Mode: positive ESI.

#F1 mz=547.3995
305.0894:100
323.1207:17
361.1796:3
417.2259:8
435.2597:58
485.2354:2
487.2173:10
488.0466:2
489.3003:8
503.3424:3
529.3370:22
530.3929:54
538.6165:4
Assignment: Composition C33H55O6+; not identified further. A better scan would help confirm this. Some main peaks are unassigned, so the spectrum may be mixed. Observed at 4749 s.

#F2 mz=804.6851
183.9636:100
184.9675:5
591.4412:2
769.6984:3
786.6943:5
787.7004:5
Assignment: Ion formula probably C46H95NO7P+. A better scan would help confirm this. Observed at 4784 s.

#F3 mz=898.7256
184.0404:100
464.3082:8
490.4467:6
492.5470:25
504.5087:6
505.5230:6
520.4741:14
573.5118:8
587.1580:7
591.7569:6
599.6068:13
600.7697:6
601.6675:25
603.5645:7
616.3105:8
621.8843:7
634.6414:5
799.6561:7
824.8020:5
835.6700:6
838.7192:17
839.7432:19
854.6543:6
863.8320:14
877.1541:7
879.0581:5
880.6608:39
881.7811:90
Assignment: Ion formula probably C52H101NO8P+. A better scan would help confirm this. Observed at 4777 s.

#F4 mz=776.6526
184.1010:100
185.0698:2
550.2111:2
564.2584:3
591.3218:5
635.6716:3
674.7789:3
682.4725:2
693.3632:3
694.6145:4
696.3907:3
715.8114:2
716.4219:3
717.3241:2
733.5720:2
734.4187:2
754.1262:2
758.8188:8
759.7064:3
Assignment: Ion formula probably C44H91NO7P+. A better scan would help confirm this. (p = 0.72). Observed at 4776 s.

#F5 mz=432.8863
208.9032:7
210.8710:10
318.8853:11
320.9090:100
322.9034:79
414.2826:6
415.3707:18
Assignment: Reads as inorganic or metal-containing ion. A better scan would help confirm this. (p = 0.78). Observed at 4786 s.

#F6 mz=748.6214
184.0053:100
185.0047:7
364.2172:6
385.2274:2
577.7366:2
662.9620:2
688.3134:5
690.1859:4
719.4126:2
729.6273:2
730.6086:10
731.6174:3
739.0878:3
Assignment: Ion formula probably C42H87NO7P+. Some main peaks are unassigned, so the spectrum may be mixed. Observed at 4746 s.

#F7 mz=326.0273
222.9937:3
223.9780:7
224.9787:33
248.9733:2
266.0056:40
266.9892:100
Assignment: Ranked ion formulas (unconfirmed): C12H12N3O4S2+ 0.24. Losses from the precursor: C2H4O2 to 266.0056. Observed at 4750 s.

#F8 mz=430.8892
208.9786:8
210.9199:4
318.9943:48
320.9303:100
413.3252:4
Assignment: Reads as inorganic or metal-containing ion. A better scan would help confirm this. (p = 0.78). Observed at 4739 s.

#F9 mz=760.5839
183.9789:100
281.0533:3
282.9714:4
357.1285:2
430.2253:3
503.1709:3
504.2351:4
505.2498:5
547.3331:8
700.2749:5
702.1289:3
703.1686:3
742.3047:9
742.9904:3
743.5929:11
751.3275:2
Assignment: Ion formula probably C42H83NO8P+. Likely class: Glycerophospholipids. (p = 0.62). Observed at 4761 s.

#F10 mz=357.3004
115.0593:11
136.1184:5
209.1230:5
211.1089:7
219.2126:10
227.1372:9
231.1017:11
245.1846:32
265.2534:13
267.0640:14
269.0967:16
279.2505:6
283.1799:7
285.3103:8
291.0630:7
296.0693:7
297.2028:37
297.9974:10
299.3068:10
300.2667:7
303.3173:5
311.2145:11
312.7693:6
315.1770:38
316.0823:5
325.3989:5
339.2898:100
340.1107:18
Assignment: Composition C21H41O4+; not identified further. Observed at 4763 s.

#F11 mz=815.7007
184.0522:100
298.3177:4
439.4182:3
447.5351:6
464.4988:3
465.5423:4
476.2216:3
489.1308:4
495.3358:4
531.3555:4
553.7297:3
559.5901:8
573.6058:7 [C39H77N2+]
627.6407:5 [C39H83N2O3+ (loss of C8H13O3P)]
691.6854:6
727.8527:4
736.8441:3
754.7633:6
755.6647:16 [C46H92O5P+ (loss of CH4N2O)]
757.0472:15
758.0256:8
759.5505:3
769.7230:5
797.7317:59
798.7167:14
806.7502:3
812.0201:3
813.7233:4
Assignment: Ion formula probably C47H96N2O6P+. (p = 0.80). Observed at 4780 s.

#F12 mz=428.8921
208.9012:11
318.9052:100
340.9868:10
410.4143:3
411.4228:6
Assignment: Composition C9H16Cl6O4P+; not identified further. A better scan would help confirm this. Some main peaks are unassigned, so the spectrum may be mixed. Observed at 4788 s.

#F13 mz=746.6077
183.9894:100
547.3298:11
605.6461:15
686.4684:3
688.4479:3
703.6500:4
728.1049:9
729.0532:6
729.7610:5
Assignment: Ion formula probably C42H85NO7P+. A better scan would help confirm this. Observed at 4765 s.

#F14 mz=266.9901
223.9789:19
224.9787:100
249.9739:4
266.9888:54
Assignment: Reads as inorganic or metal-containing ion. (p = 0.80). Observed at 4758 s.

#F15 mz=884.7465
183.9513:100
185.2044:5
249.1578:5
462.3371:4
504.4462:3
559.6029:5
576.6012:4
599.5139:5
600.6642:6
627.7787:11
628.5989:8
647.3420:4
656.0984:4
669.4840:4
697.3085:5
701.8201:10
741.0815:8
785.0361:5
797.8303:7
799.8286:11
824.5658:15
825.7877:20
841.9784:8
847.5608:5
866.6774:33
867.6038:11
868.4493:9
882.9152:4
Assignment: Ion formula probably C52H103NO7P+. A better scan would help confirm this. Some main peaks are unassigned, so the spectrum may be mixed. Observed at 4772 s.

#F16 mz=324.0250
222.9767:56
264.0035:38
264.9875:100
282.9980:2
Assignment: Reads as inorganic or metal-containing ion. A better scan would help confirm this. (p = 0.78). Observed at 4747 s.

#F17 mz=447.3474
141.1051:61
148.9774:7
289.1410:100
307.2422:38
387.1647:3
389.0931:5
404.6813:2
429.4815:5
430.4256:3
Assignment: Ion formula probably C28H47O4+. A better scan would help confirm this. Some main peaks are unassigned, so the spectrum may be mixed. Observed at 4744 s.

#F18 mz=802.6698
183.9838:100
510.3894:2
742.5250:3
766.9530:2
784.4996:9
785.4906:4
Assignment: Ion formula probably C46H93NO7P+. A better scan would help confirm this. Some main peaks are unassigned, so the spectrum may be mixed. Observed at 4735 s.

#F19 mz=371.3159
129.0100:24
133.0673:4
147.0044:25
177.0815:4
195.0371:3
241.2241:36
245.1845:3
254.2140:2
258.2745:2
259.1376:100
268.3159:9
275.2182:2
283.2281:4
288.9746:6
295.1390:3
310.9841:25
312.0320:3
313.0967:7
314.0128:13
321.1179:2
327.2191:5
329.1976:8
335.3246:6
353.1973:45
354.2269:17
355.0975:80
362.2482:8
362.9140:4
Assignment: Composition C22H43O4+; not identified further. A better scan would help confirm this. Some main peaks are unassigned, so the spectrum may be mixed. Observed at 4781 s.

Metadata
Source: Homo sapiens
MS platform: LTQ Orbitrap Velos
Method: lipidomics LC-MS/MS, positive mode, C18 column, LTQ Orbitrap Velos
Time: 7 h
Extract: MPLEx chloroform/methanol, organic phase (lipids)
Material: cultured lung cells, lipid extract
Strain: Calu-3
Treatment: mock infection
Project: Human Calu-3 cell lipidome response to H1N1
Tags: omics, lipidomics, H7N9
